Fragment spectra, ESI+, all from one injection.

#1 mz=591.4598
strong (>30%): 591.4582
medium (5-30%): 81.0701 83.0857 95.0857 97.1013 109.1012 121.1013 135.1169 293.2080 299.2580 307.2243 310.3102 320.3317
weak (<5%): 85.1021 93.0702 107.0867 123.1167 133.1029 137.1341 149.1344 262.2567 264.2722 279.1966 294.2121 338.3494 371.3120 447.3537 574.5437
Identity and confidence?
Ion formula probably C34H64NaO6+. RT 9.1 min.
Annotated peaks: 591.4582 = C34H64NaO6+ precursor; 307.2243 = C17H32NaO3+; 299.2580 = C18H35O3+; 293.2080 = C16H30NaO3+; 279.1966 = C17H27O3+; 109.1012 = C8H13+; 97.1013 = C7H13+; 95.0857 = C7H11+; 93.0702 = C7H9+; 85.1021 = C6H13+; 83.0857 = C6H11+; 81.0701 = C6H9+

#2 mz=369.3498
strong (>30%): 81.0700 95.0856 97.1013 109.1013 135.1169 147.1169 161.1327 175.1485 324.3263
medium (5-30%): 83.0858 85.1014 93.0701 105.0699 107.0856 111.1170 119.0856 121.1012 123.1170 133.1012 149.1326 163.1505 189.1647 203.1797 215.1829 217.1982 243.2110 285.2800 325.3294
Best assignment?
Fragments with one fitting formula: 161.1327 C12H17+, 149.1326 C11H17+, 147.1169 C11H15+, 133.1012 C10H13+, 119.0856 C9H11+, 111.1170 C8H15+, 109.1013 C8H13+, 107.0856 C8H11+, 105.0699 C8H9+, 97.1013 C7H13+, 95.0856 C7H11+, 93.0701 C7H9+, 85.1014 C6H13+, 83.0858 C6H11+, 81.0700 C6H9+. No formula scored well. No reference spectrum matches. RT 9.1 min.

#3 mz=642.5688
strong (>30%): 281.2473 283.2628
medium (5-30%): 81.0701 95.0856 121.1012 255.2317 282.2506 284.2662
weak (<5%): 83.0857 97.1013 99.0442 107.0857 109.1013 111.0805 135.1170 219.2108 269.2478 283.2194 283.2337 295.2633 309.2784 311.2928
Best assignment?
Fragments with one fitting formula: 95.0856 C7H11+, 81.0701 C6H9+. Ranked ion formulas (unconfirmed): C38H76NO6+ (score 0.17, explains 79%). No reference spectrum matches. RT 9.1 min.

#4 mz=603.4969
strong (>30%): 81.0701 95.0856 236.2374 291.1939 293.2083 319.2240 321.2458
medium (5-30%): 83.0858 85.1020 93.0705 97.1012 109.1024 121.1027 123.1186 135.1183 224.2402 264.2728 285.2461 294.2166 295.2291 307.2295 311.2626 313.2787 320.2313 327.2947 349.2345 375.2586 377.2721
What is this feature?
Ion formula probably C36H68NaO5+. RT 9.1 min.
Annotated peaks: 349.2345 = C19H34NaO4+; 319.2240 = C18H32NaO3+; 293.2083 = C16H30NaO3+; 97.1012 = C7H13+; 95.0856 = C7H11+; 93.0705 = C7H9+; 85.1020 = C6H13+; 83.0858 = C6H11+; 81.0701 = C6H9+

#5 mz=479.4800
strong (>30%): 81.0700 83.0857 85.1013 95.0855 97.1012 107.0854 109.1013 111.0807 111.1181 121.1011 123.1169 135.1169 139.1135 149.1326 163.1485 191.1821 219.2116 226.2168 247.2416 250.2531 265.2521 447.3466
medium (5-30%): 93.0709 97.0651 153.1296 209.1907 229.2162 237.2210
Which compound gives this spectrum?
C32H63O2+; most likely C32H62O2 as [M+H]+. No structure assigned. Confidence 0.78. RT 9.1 min.
Annotated peaks: 265.2521 = C18H33O+; 247.2416 = C18H31+; 237.2210 = C16H29O+; 229.2162 = C14H29O2+; 219.2116 = C16H27+; 209.1907 = C14H25O+; 163.1485 = C12H19+; 149.1326 = C11H17+; 111.0807 = C7H11O+; 109.1013 = C8H13+; 107.0854 = C8H11+; 97.1012 = C7H13+; 97.0651 = C6H9O+; 95.0855 = C7H11+; 93.0709 = C7H9+; 85.1013 = C6H13+; 83.0857 = C6H11+; 81.0700 = C6H9+
Possible structures for C32H62O2 [M+H]+ (probability): 1-O-hexadecyl (9Z)-hexadecenoate, CCCCCCC=CCCCCCCCC(=O)OCCCCCCCCCCCCCCCC (30%); 13-methylpentadecyl (Z)-hexadec-9-enoate, CCCCCCC=CCCCCCCCC(=O)OCCCCCCCCCCCCC(C)CC (5%); none of these (65%)

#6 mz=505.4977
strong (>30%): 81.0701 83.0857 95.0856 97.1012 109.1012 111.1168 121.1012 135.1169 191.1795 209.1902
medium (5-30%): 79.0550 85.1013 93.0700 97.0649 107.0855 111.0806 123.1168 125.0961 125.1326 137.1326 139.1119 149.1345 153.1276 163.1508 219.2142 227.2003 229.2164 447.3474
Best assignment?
C34H65O2+; most likely C34H64O2 as [M+H]+. No structure assigned. Confidence 0.80. RT 9.1 min.
Annotated peaks: 229.2164 = C14H29O2+; 227.2003 = C14H27O2+; 209.1902 = C14H25O+; 191.1795 = C14H23+; 153.1276 = C10H17O+; 139.1119 = C9H15O+; 137.1326 = C10H17+; 125.1326 = C9H17+; 125.0961 = C8H13O+; 111.1168 = C8H15+; 111.0806 = C7H11O+; 109.1012 = C8H13+; 107.0855 = C8H11+; 97.1012 = C7H13+; 97.0649 = C6H9O+; 95.0856 = C7H11+; 93.0700 = C7H9+; 85.1013 = C6H13+; 83.0857 = C6H11+; 81.0701 = C6H9+; 79.0550 = C6H7+
Possible structures for C34H64O2 [M+H]+ (probability): [(Z)-icos-8-enyl] (Z)-tetradec-6-enoate, CCCCCCCC=CCCCCC(=O)OCCCCCCCC=CCCCCCCCCCCC (30%); none of these (70%)

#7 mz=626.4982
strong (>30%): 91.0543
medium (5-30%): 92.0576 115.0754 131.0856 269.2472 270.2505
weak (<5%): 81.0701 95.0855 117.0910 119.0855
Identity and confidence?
Fragments with one fitting formula: 131.0856 C10H11+, 91.0543 C7H7+. Often a marker: 91.0543 (benzyl or tropylium); isomers are possible. No formula scored well. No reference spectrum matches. RT 9.1 min.

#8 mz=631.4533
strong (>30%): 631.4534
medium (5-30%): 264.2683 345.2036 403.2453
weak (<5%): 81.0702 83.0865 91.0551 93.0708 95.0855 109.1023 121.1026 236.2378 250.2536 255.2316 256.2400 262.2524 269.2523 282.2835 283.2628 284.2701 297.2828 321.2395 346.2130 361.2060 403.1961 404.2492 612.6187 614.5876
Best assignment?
Fragments with one fitting formula: 95.0855 C7H11+, 81.0702 C6H9+. No formula scored well. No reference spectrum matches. RT 9.1 min.

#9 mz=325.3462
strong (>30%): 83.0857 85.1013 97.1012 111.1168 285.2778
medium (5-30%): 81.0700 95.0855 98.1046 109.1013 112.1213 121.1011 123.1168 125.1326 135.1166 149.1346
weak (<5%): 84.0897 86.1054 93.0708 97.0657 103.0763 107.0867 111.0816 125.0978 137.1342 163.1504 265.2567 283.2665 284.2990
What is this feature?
A weak lead: FOH 22:1, C22H44O, [M+H]+. Confidence 0.53. RT 9.1 min.
Annotated peaks: 125.1326 = C9H17+; 111.1168 = C8H15+; 109.1013 = C8H13+; 97.1012 = C7H13+; 95.0855 = C7H11+; 85.1013 = C6H13+; 83.0857 = C6H11+; 81.0700 = C6H9+

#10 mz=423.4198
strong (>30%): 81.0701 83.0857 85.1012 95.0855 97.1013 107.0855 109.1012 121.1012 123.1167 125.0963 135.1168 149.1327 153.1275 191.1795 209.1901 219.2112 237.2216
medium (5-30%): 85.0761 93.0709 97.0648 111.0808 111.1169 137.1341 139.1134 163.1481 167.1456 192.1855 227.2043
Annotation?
C28H55O2+; most likely C28H54O2 as [M+H]+. No structure assigned. Confidence 0.92. RT 9.1 min.
Annotated peaks: 237.2216 = C16H29O+; 219.2112 = C16H27+; 209.1901 = C14H25O+; 191.1795 = C14H23+; 163.1481 = C12H19+; 153.1275 = C10H17O+; 149.1327 = C11H17+; 125.0963 = C8H13O+; 111.1169 = C8H15+; 111.0808 = C7H11O+; 109.1012 = C8H13+; 107.0855 = C8H11+; 97.1013 = C7H13+; 97.0648 = C6H9O+; 95.0855 = C7H11+; 93.0709 = C7H9+; 85.1012 = C6H13+; 83.0857 = C6H11+; 81.0701 = C6H9+
Possible structures for C28H54O2 [M+H]+ (probability): tetradecyl (Z)-tetradec-9-enoate, CCCCC=CCCCCCCCC(=O)OCCCCCCCCCCCCCC (30%); 11-methyltridecyl (Z)-tetradec-9-enoate, CCCCC=CCCCCCCCC(=O)OCCCCCCCCCCC(C)CC (7%); lauryl palmitoleate, CCCCCCC=CCCCCCCCC(=O)OCCCCCCCCCCCC (4%); none of these (59%)

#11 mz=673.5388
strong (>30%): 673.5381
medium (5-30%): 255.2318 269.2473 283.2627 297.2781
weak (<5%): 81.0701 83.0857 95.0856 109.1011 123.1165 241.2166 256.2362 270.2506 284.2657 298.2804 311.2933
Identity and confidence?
Ranked ion formulas (unconfirmed): C42H73O6+ (score 0.61, explains 83%); C40H74NaO6+ (score 0.09, explains 83%). If right, neutral C42H72O6, [M+H]+. Assuming C42H73O6+: main product ions: 297.2781 C19H37O2+, 283.2627 C18H35O2+, 269.2473 C17H33O2+, 255.2318 C16H31O2+, 95.0856 C7H11+, 81.0701 C6H9+. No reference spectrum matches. RT 9.2 min.

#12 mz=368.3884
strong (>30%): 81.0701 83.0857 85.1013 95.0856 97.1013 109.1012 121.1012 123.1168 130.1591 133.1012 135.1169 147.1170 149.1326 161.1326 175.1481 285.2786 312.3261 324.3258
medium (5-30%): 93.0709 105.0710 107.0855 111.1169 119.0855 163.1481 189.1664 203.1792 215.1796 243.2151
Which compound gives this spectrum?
Neutral losses: C4H8 to 312.3261. Ranked ion formulas (unconfirmed): C24H50NO+ (score 0.57, explains 91%). If right, neutral C24H49NO, [M+H]+. Assuming C24H50NO+: assigned ions: 324.3258 C21H42NO+, 312.3261 C20H42NO+, 163.1481 C12H19+, 149.1326 C11H17+, 130.1591 C8H20N+, 111.1169 C8H15+, 109.1012 C8H13+, 107.0855 C8H11+, 97.1013 C7H13+, 95.0856 C7H11+, 93.0709 C7H9+, 85.1013 C6H13+, 83.0857 C6H11+, 81.0701 C6H9+. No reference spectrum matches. RT 9.2 min.

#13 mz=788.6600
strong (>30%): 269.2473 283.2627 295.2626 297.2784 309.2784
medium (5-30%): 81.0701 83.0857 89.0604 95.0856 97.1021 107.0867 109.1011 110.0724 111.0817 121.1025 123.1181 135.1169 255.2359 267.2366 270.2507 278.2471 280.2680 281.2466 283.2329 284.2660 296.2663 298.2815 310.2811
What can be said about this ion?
Fragments with one fitting formula: 109.1011 C8H13+, 97.1021 C7H13+, 95.0856 C7H11+, 89.0604 C4H9O2+, 83.0857 C6H11+, 81.0701 C6H9+. No formula scored well. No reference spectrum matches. RT 9.2 min.

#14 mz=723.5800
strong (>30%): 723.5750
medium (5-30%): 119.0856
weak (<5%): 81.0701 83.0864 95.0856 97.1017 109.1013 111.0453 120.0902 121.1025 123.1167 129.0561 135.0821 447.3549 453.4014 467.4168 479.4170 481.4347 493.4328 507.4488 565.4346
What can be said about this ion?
Fragments with one fitting formula: 119.0856 C9H11+, 109.1013 C8H13+, 95.0856 C7H11+, 81.0701 C6H9+. No formula scored well. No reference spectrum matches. RT 9.2 min.

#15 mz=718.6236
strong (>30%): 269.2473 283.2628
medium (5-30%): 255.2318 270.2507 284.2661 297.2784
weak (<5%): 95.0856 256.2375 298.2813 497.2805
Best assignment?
Ranked ion formulas (unconfirmed): C41H84NO8+ (score 0.11, explains 66%). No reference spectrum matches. RT 9.2 min.

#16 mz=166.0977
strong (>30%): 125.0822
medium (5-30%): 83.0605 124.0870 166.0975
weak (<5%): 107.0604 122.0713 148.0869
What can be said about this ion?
Ion formula probably C8H12N3O+. This spectrum alone may not be enough to confirm it. RT 9.2 min.

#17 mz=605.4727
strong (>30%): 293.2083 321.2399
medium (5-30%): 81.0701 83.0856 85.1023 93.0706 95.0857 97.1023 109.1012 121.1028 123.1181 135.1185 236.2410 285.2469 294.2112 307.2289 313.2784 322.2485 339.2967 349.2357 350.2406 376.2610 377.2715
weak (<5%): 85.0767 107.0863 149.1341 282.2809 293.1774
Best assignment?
Ion formula probably C35H66NaO6+. RT 9.2 min.
Annotated peaks: 349.2357 = C19H34NaO4+; 321.2399 = C18H34NaO3+; 307.2289 = C19H31O3+; 293.2083 = C16H30NaO3+; 109.1012 = C8H13+; 107.0863 = C8H11+; 97.1023 = C7H13+; 95.0857 = C7H11+; 93.0706 = C7H9+; 85.1023 = C6H13+; 83.0856 = C6H11+; 81.0701 = C6H9+

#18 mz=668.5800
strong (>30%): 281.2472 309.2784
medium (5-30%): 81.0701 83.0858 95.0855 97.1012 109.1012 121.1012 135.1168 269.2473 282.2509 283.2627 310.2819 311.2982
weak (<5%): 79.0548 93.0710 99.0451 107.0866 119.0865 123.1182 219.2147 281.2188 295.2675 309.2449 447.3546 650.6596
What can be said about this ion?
Fragments with one fitting formula: 109.1012 C8H13+, 97.1012 C7H13+, 95.0855 C7H11+, 83.0858 C6H11+, 81.0701 C6H9+. Ranked ion formulas (unconfirmed): C40H78NO6+ (score 0.45, explains 82%). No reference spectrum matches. RT 9.2 min.

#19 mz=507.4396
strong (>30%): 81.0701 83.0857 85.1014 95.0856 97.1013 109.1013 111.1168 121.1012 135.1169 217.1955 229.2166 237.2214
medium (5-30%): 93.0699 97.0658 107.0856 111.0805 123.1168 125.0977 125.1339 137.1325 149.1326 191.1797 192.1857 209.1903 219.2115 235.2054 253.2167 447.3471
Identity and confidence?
C32H59O4+; most likely C32H60O5 as [M+H-H2O]+. No structure assigned. Confidence 0.87. RT 9.2 min.
Annotated peaks: 253.2167 = C16H29O2+; 237.2214 = C16H29O+; 235.2054 = C16H27O+; 229.2166 = C14H29O2+; 219.2115 = C16H27+; 217.1955 = C16H25+; 209.1903 = C14H25O+; 191.1797 = C14H23+; 149.1326 = C11H17+; 137.1325 = C10H17+; 111.1168 = C8H15+; 111.0805 = C7H11O+; 109.1013 = C8H13+; 107.0856 = C8H11+; 97.1013 = C7H13+; 97.0658 = C6H9O+; 95.0856 = C7H11+; 93.0699 = C7H9+; 85.1014 = C6H13+; 83.0857 = C6H11+; 81.0701 = C6H9+

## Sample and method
The study covers: Homo sapiens, Propionibacterium acnes
Mass spectrometer: Q Exactive
Preparation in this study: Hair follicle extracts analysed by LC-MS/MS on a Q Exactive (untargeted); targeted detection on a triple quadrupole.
Dataset: hair follicles propimycin detection
